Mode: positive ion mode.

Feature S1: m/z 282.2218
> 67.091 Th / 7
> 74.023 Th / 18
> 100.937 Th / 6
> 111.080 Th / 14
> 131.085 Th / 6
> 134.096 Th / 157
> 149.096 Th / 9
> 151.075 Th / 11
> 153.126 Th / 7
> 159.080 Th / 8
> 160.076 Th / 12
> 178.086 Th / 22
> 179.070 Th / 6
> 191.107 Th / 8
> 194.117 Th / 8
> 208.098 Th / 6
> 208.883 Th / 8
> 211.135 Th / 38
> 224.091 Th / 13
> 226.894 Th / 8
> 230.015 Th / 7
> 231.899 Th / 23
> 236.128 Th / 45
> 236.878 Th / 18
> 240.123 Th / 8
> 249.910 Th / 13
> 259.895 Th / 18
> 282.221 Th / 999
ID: Likely formula C20H27N ([M+H]+, ion C20H28N+). (p = 0.75). It comes off at 2.0 min.
Fragment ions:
m/z 134.096 C9H12N+
m/z 211.135 C15H17N+•
m/z 282.221 precursor

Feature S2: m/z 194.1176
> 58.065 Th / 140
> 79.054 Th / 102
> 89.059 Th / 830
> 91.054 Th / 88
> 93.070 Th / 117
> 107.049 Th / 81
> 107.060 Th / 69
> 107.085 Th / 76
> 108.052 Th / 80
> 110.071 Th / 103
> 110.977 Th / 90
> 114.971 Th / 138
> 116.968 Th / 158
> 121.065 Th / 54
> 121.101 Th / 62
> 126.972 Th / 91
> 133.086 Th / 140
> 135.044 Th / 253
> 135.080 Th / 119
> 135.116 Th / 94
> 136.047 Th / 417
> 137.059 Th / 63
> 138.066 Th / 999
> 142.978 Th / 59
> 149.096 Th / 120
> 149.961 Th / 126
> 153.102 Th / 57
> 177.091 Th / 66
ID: Ion formula C11H16NO2+; adduct and structure open. Some main peaks are unassigned, so the spectrum may be mixed. It comes off at 2.0 min.

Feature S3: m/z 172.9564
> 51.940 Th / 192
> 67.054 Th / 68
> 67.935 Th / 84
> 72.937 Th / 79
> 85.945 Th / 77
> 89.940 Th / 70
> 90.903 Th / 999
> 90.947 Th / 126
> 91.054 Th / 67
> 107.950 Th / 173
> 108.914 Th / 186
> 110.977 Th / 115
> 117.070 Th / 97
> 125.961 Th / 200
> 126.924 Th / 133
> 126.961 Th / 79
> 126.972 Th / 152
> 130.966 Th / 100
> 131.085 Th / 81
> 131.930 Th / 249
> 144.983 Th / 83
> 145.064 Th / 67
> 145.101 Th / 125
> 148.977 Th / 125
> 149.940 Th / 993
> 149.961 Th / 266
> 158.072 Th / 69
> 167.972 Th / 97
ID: Reads as inorganic or metal-containing ion. (p = 0.65). It comes off at 2.1 min.

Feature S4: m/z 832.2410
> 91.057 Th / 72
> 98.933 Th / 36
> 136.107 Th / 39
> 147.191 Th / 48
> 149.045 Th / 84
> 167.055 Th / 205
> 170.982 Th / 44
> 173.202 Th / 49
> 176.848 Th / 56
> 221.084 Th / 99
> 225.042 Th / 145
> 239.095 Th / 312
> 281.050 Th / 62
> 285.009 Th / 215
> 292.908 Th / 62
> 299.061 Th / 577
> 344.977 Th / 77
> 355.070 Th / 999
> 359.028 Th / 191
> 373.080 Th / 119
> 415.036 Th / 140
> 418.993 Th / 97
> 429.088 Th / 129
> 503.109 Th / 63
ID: Reads as siloxane background ion. (p = 0.95). It comes off at 2.1 min.

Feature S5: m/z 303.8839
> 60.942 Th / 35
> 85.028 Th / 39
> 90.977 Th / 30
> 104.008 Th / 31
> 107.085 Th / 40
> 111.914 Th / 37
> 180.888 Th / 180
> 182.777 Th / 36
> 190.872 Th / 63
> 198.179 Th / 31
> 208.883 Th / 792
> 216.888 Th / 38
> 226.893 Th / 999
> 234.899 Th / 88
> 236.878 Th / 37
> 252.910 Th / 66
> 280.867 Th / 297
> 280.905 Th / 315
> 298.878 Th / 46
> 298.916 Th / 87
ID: Reads as inorganic or metal-containing ion. (p = 0.80). It comes off at 2.2 min.

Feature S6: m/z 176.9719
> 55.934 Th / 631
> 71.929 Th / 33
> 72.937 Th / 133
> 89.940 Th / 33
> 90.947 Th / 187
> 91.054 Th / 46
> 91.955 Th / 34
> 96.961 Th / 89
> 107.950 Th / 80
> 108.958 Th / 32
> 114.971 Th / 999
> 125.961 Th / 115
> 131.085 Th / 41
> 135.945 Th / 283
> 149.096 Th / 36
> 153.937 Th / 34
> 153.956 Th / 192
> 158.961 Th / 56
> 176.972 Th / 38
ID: Reads as inorganic or metal-containing ion. (p = 0.80). It comes off at 2.2 min.

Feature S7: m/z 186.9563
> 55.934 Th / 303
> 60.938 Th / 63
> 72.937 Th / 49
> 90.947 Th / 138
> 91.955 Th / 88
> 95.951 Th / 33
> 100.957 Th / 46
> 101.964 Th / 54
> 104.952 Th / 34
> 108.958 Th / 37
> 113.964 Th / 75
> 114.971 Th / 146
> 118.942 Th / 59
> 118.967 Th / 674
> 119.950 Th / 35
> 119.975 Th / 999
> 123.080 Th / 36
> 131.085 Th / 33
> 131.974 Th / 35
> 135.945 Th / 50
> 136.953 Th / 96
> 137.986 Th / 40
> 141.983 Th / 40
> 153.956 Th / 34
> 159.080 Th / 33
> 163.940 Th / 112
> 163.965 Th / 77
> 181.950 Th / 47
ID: Reads as inorganic or metal-containing ion. (p = 0.80). It comes off at 2.2 min.

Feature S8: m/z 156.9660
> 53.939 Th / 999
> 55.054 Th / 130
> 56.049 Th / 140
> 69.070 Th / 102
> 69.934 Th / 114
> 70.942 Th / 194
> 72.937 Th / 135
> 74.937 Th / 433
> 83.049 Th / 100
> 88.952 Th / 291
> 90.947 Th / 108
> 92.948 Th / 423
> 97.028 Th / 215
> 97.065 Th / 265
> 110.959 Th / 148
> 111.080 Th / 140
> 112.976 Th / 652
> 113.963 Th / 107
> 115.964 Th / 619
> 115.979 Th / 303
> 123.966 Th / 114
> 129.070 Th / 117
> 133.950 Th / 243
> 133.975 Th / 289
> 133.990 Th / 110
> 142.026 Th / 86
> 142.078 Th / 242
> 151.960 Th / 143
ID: Reads as inorganic or metal-containing ion. (p = 0.80). It comes off at 2.2 min.

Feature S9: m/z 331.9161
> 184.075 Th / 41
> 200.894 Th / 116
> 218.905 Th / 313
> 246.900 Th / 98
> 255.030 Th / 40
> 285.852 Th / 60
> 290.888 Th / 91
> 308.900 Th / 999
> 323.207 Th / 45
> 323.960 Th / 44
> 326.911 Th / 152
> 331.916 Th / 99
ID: Reads as inorganic or metal-containing ion. (p = 0.80). It comes off at 2.2 min.

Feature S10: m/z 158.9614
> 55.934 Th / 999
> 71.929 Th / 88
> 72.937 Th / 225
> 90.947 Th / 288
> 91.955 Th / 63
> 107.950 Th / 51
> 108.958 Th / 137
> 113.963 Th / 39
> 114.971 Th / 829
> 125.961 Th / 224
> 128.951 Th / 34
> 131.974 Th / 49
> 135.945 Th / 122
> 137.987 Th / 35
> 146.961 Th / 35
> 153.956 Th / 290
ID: Reads as inorganic or metal-containing ion. (p = 0.80). It comes off at 2.3 min.

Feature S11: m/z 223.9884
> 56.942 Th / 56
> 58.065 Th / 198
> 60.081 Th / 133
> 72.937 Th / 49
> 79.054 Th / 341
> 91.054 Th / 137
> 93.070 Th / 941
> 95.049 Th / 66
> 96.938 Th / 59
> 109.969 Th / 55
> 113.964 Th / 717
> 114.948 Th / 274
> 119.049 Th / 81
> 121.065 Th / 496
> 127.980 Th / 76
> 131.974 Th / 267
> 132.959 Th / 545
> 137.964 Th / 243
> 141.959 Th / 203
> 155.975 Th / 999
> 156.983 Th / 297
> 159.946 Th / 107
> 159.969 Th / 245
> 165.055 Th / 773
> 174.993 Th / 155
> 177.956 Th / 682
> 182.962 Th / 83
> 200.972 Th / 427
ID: Reads as inorganic or metal-containing ion. (p = 0.80). It comes off at 2.3 min.

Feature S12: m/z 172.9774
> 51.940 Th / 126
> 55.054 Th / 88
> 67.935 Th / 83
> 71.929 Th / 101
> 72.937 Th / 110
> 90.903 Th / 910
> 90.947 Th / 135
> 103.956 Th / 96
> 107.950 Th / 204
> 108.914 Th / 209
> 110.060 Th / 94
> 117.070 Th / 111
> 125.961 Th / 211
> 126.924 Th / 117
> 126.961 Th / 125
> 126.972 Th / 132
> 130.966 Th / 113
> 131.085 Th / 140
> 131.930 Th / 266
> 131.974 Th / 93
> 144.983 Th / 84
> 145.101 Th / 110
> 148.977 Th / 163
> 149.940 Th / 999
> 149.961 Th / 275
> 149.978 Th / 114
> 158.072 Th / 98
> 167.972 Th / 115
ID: Reads as inorganic or metal-containing ion. (p = 0.80). It comes off at 2.4 min.

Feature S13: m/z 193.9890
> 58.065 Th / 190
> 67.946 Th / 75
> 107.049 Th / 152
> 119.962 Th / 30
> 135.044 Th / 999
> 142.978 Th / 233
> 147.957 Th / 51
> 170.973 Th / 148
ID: Reads as calcium adduct ion (CaC4H9NO3Cl+). (p = 0.58). It comes off at 2.4 min.

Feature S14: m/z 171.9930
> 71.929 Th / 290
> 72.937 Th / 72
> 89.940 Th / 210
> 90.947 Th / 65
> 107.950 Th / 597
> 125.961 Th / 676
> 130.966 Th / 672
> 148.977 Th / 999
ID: Reads as inorganic or metal-containing ion. (p = 0.80). It comes off at 2.4 min.

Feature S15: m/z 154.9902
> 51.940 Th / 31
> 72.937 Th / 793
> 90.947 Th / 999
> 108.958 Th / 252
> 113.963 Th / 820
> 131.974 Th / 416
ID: Reads as inorganic or metal-containing ion. (p = 0.80). It comes off at 2.4 min.

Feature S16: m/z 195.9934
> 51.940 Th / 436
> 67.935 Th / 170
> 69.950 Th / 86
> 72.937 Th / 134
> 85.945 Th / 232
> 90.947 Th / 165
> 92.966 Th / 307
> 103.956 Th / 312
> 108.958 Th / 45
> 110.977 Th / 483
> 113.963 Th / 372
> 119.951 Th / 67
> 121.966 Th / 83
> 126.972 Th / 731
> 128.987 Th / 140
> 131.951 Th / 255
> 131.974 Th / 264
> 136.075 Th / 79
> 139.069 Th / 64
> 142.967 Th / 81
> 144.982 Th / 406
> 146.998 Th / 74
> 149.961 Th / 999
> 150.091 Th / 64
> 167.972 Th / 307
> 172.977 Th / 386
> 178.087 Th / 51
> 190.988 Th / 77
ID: Reads as inorganic or metal-containing ion. (p = 0.80). It comes off at 2.5 min.

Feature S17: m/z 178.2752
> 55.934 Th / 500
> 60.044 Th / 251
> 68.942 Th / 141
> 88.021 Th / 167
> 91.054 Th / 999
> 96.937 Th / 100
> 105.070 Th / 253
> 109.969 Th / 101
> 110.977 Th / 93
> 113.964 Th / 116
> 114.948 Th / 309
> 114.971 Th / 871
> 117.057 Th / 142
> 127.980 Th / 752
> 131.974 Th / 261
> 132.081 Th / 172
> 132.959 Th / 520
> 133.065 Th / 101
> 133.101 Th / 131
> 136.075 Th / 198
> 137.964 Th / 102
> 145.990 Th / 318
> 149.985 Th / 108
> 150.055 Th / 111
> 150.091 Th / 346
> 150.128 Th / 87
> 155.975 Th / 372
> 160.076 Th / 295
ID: No confident formula. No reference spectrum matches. It comes off at 2.5 min.

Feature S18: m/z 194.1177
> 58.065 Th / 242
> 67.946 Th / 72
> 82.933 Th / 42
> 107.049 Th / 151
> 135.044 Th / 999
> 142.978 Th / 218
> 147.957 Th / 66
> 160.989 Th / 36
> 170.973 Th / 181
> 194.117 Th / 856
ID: Likely formula C11H15NO2 ([M+H]+, ion C11H16NO2+). A better scan would help confirm this. (p = 0.72). It comes off at 2.5 min.
Fragment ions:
m/z 58.065 C3H8N+
m/z 107.049 C7H7O+ (loss of C4H9NO)
m/z 135.044 C8H7O2+ (loss of C3H9N)
m/z 194.117 precursor

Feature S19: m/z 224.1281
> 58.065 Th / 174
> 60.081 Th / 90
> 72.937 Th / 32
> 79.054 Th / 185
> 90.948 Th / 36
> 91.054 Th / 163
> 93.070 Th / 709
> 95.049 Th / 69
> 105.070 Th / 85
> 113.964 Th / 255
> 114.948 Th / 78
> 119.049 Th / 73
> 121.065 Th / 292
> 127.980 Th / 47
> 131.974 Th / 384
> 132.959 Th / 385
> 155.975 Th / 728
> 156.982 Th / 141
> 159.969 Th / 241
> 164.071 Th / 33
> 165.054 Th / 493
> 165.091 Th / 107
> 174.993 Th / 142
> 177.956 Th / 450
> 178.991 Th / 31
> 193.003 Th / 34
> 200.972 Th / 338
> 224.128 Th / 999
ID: Best ion formula, uncertain: C12H18NO3+. It comes off at 2.6 min.

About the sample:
Instrument: Orbitrap Fusion Lumos
Method: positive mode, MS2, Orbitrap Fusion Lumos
Run type: blank
Dataset: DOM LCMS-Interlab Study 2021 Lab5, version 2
